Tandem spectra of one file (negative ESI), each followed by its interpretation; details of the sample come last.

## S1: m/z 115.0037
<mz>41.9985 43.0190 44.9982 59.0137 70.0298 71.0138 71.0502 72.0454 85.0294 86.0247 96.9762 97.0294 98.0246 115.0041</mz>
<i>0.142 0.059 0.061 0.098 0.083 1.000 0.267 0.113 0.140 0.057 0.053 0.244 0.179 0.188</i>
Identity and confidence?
The ion is C4H3O4-. The spectrum may be mixed. RT = 4.3 min Energy setting: 30.

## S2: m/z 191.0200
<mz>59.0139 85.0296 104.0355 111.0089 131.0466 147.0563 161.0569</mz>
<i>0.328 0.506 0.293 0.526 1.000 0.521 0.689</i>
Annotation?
Best ion formula, uncertain: C6H7O7-. A better scan would help confirm this. Some main peaks are unassigned, so the spectrum may be mixed. RT = 4.3 min Energy setting: 30.

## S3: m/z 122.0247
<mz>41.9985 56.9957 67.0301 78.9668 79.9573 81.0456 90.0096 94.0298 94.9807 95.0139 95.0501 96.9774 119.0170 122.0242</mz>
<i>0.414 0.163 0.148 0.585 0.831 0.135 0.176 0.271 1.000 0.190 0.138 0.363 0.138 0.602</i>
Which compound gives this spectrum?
Likely formula C6H5NO2 ([M-H]-, ion C6H4NO2-). RT = 4.3 min Energy setting: 30.

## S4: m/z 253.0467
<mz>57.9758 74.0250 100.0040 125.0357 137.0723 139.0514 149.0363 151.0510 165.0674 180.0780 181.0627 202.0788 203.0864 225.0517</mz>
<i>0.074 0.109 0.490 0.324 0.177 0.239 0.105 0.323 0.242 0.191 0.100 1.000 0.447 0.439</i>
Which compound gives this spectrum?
Likely formula C10H10N2O6 ([M-H]-, ion C10H9N2O6-). A better scan would help confirm this. RT = 4.3 min Energy setting: 30.
Fragment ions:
- 225.0517 C9H9N2O5-
- 181.0627 C8H9N2O3-
- 165.0674 C8H9N2O2-
- 151.0510 C7H7N2O2-
- 149.0363 C7H5N2O2-
- 139.0514 C6H7N2O2-
- 137.0723 C7H9N2O-
- 125.0357 C5H5N2O2-
- 100.0040 C3H2NO3-
- 74.0250 C2H4NO2-

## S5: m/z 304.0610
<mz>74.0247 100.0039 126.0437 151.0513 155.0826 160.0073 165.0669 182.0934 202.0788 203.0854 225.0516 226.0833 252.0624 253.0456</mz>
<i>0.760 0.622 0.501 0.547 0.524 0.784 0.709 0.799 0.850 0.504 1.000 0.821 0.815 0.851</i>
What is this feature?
Likely formula C10H15N3O6S ([M-H]-, ion C10H14N3O6S-). A better scan would help confirm this. RT = 4.3 min Energy setting: 30.
Fragment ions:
- 252.0624 C10H10N3O5-
- 226.0833 C9H12N3O4-
- 225.0516 C9H9N2O5-
- 182.0934 C8H12N3O2-
- 165.0669 C8H9N2O2-
- 160.0073 C5H6NO3S-
- 155.0826 C7H11N2O2-
- 151.0513 C7H7N2O2-
- 126.0437 C5H6N2O2-•
- 100.0039 C3H2NO3-
- 74.0247 C2H4NO2-

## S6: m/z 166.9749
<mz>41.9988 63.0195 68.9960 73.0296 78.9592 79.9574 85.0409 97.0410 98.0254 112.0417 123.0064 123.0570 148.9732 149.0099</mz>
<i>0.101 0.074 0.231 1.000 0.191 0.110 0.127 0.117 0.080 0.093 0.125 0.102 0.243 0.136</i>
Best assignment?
The ion is C3H4O6P-. A better scan would help confirm this. Some main peaks are unassigned, so the spectrum may be mixed. The spectrum may be mixed. RT = 4.3 min Energy setting: 30.

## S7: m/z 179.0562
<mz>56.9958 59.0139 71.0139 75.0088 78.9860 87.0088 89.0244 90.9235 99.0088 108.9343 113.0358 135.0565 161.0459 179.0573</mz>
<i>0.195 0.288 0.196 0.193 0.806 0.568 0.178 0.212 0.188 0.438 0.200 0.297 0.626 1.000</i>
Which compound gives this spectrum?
The ion is C6H11O6-. The spectrum may be mixed. RT = 4.3 min Energy setting: 30.

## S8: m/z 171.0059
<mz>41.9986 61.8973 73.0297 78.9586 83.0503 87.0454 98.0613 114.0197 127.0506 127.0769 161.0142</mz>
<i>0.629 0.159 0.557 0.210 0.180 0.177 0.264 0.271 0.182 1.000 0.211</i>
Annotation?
Likely formula C3H9O6P ([M-H]-, ion C3H8O6P-). Some main peaks are unassigned, so the spectrum may be mixed. RT = 4.3 min Energy setting: 30.

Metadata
Mass spectrometer: Thermo Orbitrap Exploris 120
Study design: Untargeted metabolomics of wild-type and CRISPR TIGAR-knockout HT-29 Cl.16E goblet-like colon cells grown in bicarbonate-free DMEM with dialyzed serum. The design compares knockout with wild type, three biological replicates each, to see effects on the pentose phosphate pathway.
Sample metadata: run type: pooled QC; chromatography: HILIC; ACQUITY UPLC BEH Amide (150 x 2.1 mm, 1.7 μm); material: Tumor cells
Study: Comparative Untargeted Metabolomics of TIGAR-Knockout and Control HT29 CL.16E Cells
